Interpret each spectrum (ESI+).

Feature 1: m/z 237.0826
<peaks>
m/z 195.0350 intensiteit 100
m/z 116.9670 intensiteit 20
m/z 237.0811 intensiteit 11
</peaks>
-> Likely calcium adduct ion: CaC8H21O3S+. Retention 6.5 min.

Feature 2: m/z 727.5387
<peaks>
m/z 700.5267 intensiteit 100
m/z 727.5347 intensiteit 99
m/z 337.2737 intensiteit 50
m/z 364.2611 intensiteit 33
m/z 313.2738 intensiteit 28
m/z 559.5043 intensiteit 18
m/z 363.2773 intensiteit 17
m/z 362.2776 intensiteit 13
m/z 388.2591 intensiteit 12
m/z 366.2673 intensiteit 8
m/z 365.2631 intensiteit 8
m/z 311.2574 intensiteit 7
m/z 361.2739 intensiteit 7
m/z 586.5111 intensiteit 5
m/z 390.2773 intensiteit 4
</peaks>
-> Tentative formulas, best first: C40H76N2O7P+, score 0.19. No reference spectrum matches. Retention 6.7 min.

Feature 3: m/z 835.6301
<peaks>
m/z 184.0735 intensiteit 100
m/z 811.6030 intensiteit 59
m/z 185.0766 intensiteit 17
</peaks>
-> Tentative composition C48H88N2O7P+. Retention 6.9 min.
Peak assignments: 184.0735: C5H15NO4P+

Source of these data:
Organism or sample type: Rattus norvegicus
Preparation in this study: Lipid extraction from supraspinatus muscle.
Health: rotator cuff tear
Time: 0 days after surgery
Material: supraspinatus muscle
Setting: right shoulder
Title: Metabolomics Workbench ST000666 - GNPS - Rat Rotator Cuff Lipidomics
Tags: Metabolomics Workbench, ST000666, MS analysis
